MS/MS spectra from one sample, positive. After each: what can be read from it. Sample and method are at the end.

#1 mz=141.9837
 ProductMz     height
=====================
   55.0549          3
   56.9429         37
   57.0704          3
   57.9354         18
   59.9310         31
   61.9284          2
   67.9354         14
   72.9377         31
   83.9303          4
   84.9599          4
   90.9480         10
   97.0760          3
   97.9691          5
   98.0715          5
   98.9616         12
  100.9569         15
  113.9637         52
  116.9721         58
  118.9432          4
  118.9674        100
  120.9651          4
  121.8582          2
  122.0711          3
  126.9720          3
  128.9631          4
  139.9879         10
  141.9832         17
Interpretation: Reads as inorganic or metal-containing ion. Retention time: 0.4 min.

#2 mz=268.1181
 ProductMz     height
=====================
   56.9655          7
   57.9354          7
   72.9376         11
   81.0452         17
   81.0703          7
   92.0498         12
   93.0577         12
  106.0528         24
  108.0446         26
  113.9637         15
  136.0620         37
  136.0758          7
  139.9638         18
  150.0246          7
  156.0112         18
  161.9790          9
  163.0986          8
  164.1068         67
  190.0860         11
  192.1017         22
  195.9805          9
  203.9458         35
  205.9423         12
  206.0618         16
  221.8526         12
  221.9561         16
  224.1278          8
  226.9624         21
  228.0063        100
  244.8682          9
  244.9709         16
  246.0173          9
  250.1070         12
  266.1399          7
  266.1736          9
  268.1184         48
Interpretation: Tentative composition C13H18NO5+. This scan alone may not settle the call. Some main peaks are unassigned, so the spectrum may be mixed. Retention time: 0.5 min.

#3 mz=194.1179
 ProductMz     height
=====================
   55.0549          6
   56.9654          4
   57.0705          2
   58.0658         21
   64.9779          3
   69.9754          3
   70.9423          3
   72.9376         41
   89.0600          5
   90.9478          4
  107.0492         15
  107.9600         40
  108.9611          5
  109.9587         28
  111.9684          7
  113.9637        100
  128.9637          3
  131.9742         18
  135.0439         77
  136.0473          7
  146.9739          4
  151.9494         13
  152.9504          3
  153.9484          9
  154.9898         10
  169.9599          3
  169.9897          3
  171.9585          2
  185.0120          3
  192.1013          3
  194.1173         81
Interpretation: Tentative composition C11H16NO2+. Some main peaks are unassigned, so the spectrum may be mixed. Retention time: 0.5 min.

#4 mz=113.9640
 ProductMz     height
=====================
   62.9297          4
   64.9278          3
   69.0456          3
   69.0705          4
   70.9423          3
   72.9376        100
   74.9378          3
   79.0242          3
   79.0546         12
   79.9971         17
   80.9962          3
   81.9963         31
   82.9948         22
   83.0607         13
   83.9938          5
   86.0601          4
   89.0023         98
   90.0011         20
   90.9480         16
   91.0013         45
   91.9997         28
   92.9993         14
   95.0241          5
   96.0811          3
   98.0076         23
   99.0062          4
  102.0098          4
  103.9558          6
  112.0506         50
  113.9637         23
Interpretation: Reads as inorganic or metal-containing ion. This scan alone may not settle the call. Retention time: 0.5 min.

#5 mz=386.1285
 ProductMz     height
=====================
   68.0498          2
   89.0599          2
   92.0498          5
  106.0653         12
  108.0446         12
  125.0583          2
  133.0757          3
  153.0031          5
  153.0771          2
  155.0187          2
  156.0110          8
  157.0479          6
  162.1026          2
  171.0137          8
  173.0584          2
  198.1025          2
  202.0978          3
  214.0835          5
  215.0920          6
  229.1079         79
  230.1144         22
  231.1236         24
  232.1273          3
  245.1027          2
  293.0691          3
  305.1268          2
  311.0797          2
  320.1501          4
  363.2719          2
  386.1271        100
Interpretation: Likely formula C18H19N5O3S ([M+H]+, ion C18H20N5O3S+). This scan alone may not settle the call. Retention time: 0.6 min.
Peak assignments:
386.1271 C18H20N5O3S+ precursor
320.1501 C18H18N5O+
231.1236 C12H15N4O+
229.1079 C12H13N4O+
202.0978 C11H12N3O+
156.0110 C6H6NO2S+
108.0446 C6H6NO+
106.0653 C7H8N+
92.0498 C6H6N+

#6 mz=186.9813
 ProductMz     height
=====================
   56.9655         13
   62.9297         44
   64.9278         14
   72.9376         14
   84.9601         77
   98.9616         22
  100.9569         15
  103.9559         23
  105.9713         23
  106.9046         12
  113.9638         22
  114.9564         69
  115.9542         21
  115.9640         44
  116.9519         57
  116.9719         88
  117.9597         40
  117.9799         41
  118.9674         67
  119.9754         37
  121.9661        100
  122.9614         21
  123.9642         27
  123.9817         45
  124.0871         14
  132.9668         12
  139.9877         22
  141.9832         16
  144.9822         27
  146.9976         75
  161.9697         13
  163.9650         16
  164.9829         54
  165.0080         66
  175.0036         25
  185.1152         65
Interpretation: Reads as inorganic or metal-containing ion. Retention time: 0.7 min.

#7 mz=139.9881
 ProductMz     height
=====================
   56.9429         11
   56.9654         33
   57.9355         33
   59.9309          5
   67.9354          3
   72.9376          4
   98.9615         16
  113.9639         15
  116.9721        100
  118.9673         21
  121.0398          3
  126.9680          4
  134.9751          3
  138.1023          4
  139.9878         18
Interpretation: Reads as inorganic or metal-containing ion. Retention time: 0.7 min.

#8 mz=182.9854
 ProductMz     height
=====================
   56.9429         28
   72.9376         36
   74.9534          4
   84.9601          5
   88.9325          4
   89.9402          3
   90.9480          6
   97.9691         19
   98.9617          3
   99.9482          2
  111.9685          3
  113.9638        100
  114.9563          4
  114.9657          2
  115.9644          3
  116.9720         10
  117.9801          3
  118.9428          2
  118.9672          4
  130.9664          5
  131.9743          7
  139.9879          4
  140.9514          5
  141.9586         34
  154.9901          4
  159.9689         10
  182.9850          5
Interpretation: Reads as inorganic or metal-containing ion. Retention time: 0.7 min.

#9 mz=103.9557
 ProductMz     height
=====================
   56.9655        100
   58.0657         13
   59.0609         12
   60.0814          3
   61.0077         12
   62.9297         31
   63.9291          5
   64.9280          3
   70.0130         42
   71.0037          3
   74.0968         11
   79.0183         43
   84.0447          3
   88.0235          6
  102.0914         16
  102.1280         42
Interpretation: Unknown. Retention time: 0.7 min.

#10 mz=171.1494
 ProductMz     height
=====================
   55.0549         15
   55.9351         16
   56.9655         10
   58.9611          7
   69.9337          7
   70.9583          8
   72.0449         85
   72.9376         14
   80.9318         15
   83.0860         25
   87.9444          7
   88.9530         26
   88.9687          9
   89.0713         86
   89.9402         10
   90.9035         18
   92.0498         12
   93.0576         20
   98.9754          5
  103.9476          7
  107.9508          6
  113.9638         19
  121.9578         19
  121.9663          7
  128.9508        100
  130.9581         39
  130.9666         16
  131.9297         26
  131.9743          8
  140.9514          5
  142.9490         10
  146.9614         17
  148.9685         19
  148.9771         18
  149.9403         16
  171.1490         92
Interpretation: Tentative composition C9H19N2O+. This scan alone may not settle the call. Retention time: 0.7 min.

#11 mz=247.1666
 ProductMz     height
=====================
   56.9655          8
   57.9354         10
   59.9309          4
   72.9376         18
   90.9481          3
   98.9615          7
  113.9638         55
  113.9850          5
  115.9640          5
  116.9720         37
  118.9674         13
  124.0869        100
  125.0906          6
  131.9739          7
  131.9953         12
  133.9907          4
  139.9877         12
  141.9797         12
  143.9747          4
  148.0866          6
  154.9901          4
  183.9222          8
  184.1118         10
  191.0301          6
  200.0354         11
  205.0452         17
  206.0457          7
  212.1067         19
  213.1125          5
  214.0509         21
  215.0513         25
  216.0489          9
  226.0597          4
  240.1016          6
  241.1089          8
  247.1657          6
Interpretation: Tentative composition C12H19N6+. This spectrum alone may not be enough to confirm it. Some main peaks are unassigned, so the spectrum may be mixed. Retention time: 0.8 min.

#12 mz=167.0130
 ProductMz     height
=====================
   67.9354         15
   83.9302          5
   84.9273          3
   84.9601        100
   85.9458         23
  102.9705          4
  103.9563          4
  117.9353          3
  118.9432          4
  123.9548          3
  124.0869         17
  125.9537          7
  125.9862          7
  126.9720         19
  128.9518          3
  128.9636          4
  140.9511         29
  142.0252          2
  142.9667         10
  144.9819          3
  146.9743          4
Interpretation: Reads as inorganic or metal-containing ion. Retention time: 0.8 min.

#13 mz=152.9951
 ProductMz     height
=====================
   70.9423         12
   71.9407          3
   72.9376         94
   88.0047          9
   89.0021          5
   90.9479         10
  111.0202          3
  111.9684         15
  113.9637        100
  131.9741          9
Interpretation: Reads as inorganic or metal-containing ion. Retention time: 0.8 min.

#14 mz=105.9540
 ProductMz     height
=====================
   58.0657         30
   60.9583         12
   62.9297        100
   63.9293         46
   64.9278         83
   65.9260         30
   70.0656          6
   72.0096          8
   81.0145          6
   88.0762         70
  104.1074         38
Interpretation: Reads as inorganic or metal-containing ion. Retention time: 0.8 min.

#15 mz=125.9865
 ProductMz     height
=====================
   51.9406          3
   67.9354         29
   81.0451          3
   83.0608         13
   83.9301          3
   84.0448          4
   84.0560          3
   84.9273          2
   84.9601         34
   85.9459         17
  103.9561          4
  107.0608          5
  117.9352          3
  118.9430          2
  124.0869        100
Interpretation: Unknown. Retention time: 0.8 min.

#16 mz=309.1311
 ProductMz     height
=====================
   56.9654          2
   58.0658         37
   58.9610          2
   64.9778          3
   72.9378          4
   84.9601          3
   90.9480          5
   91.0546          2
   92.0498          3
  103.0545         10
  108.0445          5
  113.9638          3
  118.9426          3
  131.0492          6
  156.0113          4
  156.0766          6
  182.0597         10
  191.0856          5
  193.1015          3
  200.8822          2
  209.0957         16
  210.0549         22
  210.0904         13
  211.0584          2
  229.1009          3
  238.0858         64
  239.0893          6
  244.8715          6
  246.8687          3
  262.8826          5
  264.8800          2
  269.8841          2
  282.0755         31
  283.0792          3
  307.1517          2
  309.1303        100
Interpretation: Tentative composition C14H22NaO6+. Another ion of the same compound would help confirm this. Retention time: 0.9 min.

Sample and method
MS platform: Q Exactive Plus
Method: C8 reverse phase, positive mode ddMS2, Q Exactive Plus
Run type: standard
Data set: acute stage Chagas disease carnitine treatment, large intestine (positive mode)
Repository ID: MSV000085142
